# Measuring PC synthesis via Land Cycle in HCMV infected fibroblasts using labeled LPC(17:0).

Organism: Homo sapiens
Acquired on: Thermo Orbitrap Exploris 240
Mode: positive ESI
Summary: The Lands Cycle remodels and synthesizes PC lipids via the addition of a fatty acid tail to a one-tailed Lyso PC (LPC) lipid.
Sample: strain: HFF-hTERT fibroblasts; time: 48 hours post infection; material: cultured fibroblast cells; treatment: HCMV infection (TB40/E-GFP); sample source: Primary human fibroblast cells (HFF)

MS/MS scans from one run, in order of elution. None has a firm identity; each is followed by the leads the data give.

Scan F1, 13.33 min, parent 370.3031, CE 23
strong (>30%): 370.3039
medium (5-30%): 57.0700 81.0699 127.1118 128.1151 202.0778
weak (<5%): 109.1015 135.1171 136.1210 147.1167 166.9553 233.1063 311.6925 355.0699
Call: Ion formula probably C22H41O4+. The spectrum may be mixed.

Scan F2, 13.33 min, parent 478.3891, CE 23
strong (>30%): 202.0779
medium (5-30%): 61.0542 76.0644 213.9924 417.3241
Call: Ion formula probably C29H52NO4+. The spectrum may be mixed.

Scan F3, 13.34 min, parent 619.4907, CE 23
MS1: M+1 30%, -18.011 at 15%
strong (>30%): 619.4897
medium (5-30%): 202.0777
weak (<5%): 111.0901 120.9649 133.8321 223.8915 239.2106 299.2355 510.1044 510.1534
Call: Ion formula probably C36H68NaO6+. This ion alone may not settle the call.

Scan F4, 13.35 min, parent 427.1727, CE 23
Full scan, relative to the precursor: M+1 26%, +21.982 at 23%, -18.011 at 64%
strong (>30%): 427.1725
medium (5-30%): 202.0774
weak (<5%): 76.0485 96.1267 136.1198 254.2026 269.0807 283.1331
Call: Ion formula probably C22H28NaO7+. This ion alone may not settle the call. (p = 0.68).
Assigned peaks: 202.0774 C16H10+•; 254.2026 C19H26+•; 269.0807 C16H13O4+; 283.1331 C18H19O3+; 427.1725 C22H28NaO7+ (precursor)

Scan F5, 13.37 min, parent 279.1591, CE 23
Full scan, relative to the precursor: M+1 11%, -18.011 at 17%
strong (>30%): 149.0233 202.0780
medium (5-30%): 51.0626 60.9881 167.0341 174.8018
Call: Likely formula C16H22O4 ([M+H]+, ion C16H23O4+). Class: Benzene and substituted derivatives. (p = 0.88).
Structure candidates for C16H22O4 [M+H]+, most likely first: Dibutyl phthalate, CCCCOC(=O)c1ccccc1C(=O)OCCCC: 18%; Octyl hydrogen phthalate, CCCCCCCCOC(=O)c1ccccc1C(=O)O: 4%; Diisobutyl phthalate, CC(C)COC(=O)c1ccccc1C(=O)OCC(C)C: 4%; something else: 74%
Assigned peaks: 149.0233 C8H5O3+; 167.0341 C8H7O4+

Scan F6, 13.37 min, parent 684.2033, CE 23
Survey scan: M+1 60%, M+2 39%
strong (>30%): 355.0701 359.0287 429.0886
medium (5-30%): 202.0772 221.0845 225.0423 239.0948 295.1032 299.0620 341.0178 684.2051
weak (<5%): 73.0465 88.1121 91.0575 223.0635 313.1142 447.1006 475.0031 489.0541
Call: Reads as siloxane background ion. (p = 0.95)

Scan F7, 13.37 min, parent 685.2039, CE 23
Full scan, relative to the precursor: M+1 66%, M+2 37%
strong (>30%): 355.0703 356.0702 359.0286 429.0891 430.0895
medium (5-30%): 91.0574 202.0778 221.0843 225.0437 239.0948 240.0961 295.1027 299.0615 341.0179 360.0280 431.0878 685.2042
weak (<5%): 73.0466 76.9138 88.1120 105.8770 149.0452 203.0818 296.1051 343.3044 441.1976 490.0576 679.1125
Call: Reads as siloxane background ion. (p = 0.95)

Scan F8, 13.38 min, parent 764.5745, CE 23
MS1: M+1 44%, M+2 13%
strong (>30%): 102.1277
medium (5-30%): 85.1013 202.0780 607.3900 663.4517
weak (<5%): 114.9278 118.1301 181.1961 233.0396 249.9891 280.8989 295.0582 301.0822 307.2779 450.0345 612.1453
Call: No formula scored well. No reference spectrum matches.

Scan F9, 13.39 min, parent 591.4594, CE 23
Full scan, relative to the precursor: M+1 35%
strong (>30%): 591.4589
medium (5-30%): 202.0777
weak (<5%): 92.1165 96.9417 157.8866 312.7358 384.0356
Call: Ion formula probably C34H64NaO6+. A better scan would help confirm this.

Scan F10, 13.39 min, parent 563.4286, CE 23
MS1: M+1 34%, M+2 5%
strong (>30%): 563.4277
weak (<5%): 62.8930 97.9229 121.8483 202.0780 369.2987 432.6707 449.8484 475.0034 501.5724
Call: Composition C32H60NaO6+; not identified further. This ion alone may not settle the call.

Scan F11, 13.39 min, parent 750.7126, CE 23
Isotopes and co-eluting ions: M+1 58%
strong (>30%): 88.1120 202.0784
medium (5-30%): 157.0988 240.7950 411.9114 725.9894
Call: Ion formula probably C51H92NO2+. A better scan would help confirm this.

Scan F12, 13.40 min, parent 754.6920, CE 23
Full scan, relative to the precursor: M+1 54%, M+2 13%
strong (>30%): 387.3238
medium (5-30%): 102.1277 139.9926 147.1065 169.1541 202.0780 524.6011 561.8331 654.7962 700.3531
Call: Ion formula probably C46H92NO6+.

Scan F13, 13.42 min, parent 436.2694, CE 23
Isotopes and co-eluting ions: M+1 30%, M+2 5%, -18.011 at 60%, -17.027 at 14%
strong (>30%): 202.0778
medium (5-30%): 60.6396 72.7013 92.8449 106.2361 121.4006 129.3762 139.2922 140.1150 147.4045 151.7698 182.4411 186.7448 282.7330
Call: Ion formula probably C24H38NO6+. Much of the strong signal is not assigned to this ion.

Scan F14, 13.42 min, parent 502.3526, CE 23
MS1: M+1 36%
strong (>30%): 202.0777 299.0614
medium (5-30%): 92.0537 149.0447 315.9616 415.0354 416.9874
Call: Reads as siloxane background ion. (p = 0.95)

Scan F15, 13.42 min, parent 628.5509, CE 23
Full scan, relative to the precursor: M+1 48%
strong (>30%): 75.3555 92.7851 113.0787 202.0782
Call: Ion formula probably C37H74NO6+. A better scan would help confirm this. Much of the strong signal is not assigned to this ion.

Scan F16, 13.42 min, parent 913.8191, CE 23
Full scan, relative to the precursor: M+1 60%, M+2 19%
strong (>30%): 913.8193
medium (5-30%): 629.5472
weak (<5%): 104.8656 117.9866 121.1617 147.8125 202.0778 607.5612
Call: Likely formula C57H110O6 ([M+Na]+, ion C57H110NaO6+).

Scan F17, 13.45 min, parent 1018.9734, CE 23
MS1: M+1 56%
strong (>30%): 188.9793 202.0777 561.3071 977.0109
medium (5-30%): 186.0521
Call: Ion formula probably C65H128NO6+.

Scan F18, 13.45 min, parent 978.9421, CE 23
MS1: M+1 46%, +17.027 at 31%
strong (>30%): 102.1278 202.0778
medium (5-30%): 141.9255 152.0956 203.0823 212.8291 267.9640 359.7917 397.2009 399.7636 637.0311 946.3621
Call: Ion formula probably C62H124NO6+.

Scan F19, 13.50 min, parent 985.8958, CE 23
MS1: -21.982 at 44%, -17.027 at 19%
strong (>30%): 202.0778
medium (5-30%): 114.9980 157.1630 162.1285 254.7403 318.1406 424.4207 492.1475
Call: Ion formula probably C63H118NO6+.
